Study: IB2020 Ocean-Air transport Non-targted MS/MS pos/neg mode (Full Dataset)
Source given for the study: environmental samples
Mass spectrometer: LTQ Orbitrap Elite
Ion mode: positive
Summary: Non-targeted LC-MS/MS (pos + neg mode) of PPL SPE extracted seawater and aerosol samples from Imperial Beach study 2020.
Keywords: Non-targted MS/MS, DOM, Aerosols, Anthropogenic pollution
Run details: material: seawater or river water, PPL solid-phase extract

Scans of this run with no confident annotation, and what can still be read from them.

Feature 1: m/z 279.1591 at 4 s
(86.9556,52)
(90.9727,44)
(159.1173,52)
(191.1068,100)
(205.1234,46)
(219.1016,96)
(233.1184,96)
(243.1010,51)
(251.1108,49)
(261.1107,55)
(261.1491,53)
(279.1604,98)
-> The ion is C16H23O4+.

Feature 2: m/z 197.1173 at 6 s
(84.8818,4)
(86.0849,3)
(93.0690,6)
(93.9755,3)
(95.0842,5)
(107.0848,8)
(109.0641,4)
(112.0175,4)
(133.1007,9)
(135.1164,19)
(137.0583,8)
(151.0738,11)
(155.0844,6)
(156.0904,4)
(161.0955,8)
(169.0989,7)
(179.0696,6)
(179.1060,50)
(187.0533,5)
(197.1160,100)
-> Tentatively Loliolide, CC1(C)CC(O)CC2(C)OC(=O)C=C12 or a related isomer (C11H16O3, [M+H]+). Confidence 0.52.
Chance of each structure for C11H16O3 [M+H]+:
0.40 Loliolide, CC1(C)CC(O)CC2(C)OC(=O)C=C12
0.60 something else
Peak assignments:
197.1160: C11H17O3+ precursor
179.1060: C11H15O2+ loss of H2O
161.0955: C11H13O+ loss of 2 H2O
151.0738: C9H11O2+ loss of C2H6O
137.0583: C8H9O2+ loss of C3H8O
135.1164: C10H15+ loss of CH2O3
133.1007: C10H13+ loss of CH2O2 + H2O
109.0641: C7H9O+ loss of C4H8O2
107.0848: C8H11+ loss of C3H6O3
95.0842: C7H11+
93.0690: C7H9+

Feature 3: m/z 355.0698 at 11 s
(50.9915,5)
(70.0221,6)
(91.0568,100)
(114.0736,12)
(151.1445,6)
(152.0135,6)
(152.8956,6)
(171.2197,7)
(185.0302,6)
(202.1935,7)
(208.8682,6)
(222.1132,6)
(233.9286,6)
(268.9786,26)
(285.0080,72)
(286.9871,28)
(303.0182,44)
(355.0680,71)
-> Likely siloxane background ion. A better scan would help confirm this. Confidence 0.93.

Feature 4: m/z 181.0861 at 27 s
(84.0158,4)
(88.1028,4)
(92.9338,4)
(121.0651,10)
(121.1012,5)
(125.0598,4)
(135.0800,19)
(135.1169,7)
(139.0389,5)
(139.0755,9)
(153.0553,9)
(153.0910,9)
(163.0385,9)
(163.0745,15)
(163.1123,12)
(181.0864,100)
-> Likely formula C10H12O3 ([M+H]+, ion C10H13O3+). Confidence 0.83.
Peak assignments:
181.0864: C10H13O3+ precursor
163.0745: C10H11O2+ loss of H2O
153.0910: C9H13O2+ loss of CO
139.0755: C8H11O2+ loss of C2H2O
139.0389: C7H7O3+ loss of C3H6
135.0800: C9H11O+ loss of CH2O2
125.0598: C7H9O2+ loss of C3H4O
121.0651: C8H9O+ loss of C2H4O2

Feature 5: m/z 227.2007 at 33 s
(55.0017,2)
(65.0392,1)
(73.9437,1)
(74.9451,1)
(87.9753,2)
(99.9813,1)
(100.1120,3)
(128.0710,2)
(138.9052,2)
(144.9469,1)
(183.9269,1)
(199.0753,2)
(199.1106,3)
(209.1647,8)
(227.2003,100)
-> No formula scored well. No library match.

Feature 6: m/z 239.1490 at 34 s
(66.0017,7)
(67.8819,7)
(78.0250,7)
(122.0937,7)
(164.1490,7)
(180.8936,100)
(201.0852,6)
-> Best ion formula, uncertain: C10H23O6+. A better scan would help confirm this.

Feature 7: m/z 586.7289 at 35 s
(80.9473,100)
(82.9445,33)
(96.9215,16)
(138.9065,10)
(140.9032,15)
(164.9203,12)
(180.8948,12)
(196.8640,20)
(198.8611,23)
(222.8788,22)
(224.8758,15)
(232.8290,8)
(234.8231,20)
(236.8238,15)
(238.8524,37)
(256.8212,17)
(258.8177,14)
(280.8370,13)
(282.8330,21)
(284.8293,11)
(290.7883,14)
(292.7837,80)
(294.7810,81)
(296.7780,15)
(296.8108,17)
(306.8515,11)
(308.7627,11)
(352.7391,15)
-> Likely inorganic or metal-containing ion. Confidence 0.80.

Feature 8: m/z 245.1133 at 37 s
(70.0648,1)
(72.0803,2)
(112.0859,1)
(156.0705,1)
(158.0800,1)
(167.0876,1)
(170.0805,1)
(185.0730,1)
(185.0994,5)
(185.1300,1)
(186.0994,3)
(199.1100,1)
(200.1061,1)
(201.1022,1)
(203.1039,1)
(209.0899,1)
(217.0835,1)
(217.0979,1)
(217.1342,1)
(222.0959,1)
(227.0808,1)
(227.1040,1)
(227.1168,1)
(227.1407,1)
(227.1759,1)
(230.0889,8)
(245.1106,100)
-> [M+H]+ of C10H16N2O5; best candidate, uncertain: Palythine, COC1=C(N)CC(O)(CO)CC1=NCC(=O)O. Confidence 0.50.
Chance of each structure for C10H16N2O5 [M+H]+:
0.50 Palythine, COC1=C(N)CC(O)(CO)CC1=NCC(=O)O
0.50 something else
Peak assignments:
245.1106: C10H17N2O5+ precursor
230.0889: C9H14N2O5+•
209.0899: C10H13N2O3+ loss of 2 H2O
170.0805: C8H12NO3+ loss of C2H5NO2
158.0800: C7H12NO3+ loss of C3H5NO2
72.0803: C4H10N+
70.0648: C4H8N+
